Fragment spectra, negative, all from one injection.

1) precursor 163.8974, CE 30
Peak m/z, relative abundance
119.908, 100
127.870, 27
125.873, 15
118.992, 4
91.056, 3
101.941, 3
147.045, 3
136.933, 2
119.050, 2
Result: Reads as inorganic or metal-containing ion. Estimated probability 0.80. RT = 7.5 min

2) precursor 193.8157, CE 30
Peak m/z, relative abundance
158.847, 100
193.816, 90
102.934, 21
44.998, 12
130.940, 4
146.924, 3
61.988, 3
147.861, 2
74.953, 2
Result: Reads as inorganic or metal-containing ion. Estimated probability 0.80. The spectrum may be mixed. RT = 7.5 min

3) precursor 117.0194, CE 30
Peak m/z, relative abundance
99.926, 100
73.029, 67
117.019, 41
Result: Composition C4H5O4-; not identified further. The spectrum may be mixed. RT = 7.6 min

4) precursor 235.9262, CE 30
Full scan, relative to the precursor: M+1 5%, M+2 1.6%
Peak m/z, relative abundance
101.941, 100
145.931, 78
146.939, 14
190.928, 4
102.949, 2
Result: Reads as inorganic or metal-containing ion. Estimated probability 0.80. RT = 7.6 min

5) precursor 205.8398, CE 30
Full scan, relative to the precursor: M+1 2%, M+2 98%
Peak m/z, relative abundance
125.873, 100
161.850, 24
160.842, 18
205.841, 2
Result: Reads as inorganic or metal-containing ion. Estimated probability 0.80. RT = 7.6 min

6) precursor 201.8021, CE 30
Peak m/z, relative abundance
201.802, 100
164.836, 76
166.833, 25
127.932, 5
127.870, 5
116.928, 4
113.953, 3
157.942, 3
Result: Reads as inorganic or metal-containing ion. Estimated probability 0.80. RT = 7.6 min

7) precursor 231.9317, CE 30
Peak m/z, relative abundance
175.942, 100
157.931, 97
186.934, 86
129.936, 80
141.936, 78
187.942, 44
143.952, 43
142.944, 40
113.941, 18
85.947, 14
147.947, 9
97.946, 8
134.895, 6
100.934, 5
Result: Reads as inorganic or metal-containing ion. Estimated probability 0.80. RT = 7.6 min

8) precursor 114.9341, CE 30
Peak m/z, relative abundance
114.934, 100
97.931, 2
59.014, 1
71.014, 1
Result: Reads as inorganic or metal-containing ion. A better scan would help confirm this. Estimated probability 0.78. RT = 7.6 min

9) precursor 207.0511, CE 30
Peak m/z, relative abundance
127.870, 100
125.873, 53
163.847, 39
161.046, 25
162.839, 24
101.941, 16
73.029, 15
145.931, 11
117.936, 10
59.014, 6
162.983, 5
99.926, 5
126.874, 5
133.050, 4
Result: Composition C7H11O7-; not identified further. Some main peaks are unassigned, so the spectrum may be mixed. The spectrum may be mixed. RT = 7.5 min

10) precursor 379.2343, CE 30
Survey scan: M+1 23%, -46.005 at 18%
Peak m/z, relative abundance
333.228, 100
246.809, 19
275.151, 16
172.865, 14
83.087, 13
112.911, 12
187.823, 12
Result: Composition C18H35O8-; not identified further. A better scan would help confirm this. Estimated probability 0.96. RT = 7.6 min.
Annotated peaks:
83.087 C6H11-
275.151 C13H23O6-
333.228 C17H33O6- loss of CH2O2

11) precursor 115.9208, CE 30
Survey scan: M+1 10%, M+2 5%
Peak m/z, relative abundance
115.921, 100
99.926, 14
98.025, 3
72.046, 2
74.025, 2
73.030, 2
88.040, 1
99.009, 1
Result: Reads as inorganic or metal-containing ion. A better scan would help confirm this. Estimated probability 0.78. RT = 7.6 min

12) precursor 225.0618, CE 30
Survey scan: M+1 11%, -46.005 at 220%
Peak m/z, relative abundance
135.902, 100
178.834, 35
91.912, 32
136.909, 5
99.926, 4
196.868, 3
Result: Reads as inorganic or metal-containing ion. Estimated probability 0.80. RT = 7.6 min

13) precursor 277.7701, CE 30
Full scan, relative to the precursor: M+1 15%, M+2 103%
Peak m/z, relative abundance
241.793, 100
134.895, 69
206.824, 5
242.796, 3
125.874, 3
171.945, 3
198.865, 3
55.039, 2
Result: Reads as inorganic or metal-containing ion. Estimated probability 0.80. RT = 7.6 min

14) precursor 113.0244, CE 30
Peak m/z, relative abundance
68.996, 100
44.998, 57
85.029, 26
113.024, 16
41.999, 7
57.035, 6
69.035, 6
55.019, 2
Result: Composition C5H5O3-; not identified further. The spectrum may be mixed. RT = 7.6 min

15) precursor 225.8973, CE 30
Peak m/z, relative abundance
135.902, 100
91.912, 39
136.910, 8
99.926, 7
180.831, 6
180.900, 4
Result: Reads as inorganic or metal-containing ion. Estimated probability 0.80. RT = 7.6 min

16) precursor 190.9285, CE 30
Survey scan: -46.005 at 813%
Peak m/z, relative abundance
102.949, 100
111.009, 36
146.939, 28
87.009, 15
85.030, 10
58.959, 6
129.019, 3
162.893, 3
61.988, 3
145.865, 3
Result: Reads as inorganic or metal-containing ion. Estimated probability 0.80. RT = 7.5 min

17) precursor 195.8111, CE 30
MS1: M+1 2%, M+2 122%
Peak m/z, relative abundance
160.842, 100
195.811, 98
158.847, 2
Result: Reads as inorganic or metal-containing ion. Estimated probability 0.80. RT = 7.6 min

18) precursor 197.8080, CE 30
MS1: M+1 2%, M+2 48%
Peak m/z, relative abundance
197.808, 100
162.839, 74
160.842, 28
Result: Reads as inorganic or metal-containing ion. Estimated probability 0.80. RT = 7.6 min

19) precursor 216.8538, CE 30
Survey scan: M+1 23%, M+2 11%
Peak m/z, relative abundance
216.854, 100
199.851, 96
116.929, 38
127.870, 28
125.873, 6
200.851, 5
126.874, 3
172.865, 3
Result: Reads as inorganic or metal-containing ion. Estimated probability 0.80. RT = 7.6 min

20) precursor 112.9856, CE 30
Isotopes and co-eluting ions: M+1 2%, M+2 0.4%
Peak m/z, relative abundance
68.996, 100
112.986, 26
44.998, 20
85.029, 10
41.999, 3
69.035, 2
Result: [M-H]- of C2HF3O2, probably Trifluoroacetic acid, O=C(O)C(F)(F)F. Class: Carboxylic acids and derivatives. A better scan would help confirm this. Estimated probability 0.78. RT = 7.5 min.
Annotated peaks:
68.996 CF3- loss of CO2
112.986 C2F3O2- (precursor)
Structure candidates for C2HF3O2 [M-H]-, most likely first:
78% Trifluoroacetic acid, O=C(O)C(F)(F)F
22% something else

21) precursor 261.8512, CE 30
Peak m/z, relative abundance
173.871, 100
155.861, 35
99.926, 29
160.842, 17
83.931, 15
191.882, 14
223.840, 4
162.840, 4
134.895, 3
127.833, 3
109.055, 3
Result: Reads as inorganic or metal-containing ion. Estimated probability 0.80. RT = 7.5 min

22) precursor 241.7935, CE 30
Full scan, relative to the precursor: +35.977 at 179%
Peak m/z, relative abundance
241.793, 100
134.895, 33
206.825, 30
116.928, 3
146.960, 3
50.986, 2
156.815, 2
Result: Reads as inorganic or metal-containing ion. Estimated probability 0.80. RT = 7.5 min

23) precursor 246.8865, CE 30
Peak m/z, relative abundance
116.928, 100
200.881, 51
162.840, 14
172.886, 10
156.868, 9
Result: Reads as inorganic or metal-containing ion. Estimated probability 0.80. RT = 7.5 min

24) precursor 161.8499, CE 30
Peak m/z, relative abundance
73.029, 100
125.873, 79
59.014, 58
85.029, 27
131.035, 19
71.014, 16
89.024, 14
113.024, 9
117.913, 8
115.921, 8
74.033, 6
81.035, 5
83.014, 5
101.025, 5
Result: Mass differences fit HCl to 125.873. RT = 7.6 min

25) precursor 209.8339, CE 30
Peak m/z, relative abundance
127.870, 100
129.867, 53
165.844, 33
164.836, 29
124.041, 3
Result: Reads as inorganic or metal-containing ion. Estimated probability 0.80. RT = 7.5 min

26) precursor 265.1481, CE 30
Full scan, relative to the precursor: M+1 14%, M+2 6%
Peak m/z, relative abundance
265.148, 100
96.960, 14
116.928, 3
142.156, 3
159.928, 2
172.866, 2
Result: Likely formula C12H26O4S ([M-H]-, ion C12H25O4S-). Class: Organic sulfuric acids and derivatives. Estimated probability 0.84. RT = 7.5 min.
Annotated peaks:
96.960 HO4S-
265.148 C12H25O4S- (precursor)
Structure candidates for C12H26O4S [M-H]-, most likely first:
30% Dodecyl sulfate, CCCCCCCCCCCCOS(=O)(=O)O
70% something else

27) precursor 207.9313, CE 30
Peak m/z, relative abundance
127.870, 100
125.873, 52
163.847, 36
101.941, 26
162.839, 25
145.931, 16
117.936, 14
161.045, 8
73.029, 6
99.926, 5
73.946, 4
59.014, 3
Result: Reads as inorganic or metal-containing ion. Estimated probability 0.80. The spectrum may be mixed. RT = 7.5 min

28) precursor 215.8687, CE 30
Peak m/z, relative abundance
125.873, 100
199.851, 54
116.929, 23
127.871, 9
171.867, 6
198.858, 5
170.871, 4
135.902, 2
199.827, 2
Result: Reads as inorganic or metal-containing ion. Estimated probability 0.80. RT = 7.5 min

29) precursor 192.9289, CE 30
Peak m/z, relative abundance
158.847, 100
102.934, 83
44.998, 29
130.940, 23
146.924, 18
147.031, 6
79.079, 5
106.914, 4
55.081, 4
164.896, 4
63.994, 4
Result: Reads as inorganic or metal-containing ion. Estimated probability 0.80. The spectrum may be mixed. RT = 7.6 min

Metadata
Organism or sample type: Lacticaseibacillus casei
Mass spectrometer: Thermo Orbitrap Exploris 120
This injection: genotype: evolved strain; medium: MRS; material: bacterial cells; treatment: hydrogen peroxide oxidative stress; time: 2 hours; dose: 1.5 mM; method: negative ion mode, reversed phase
Project: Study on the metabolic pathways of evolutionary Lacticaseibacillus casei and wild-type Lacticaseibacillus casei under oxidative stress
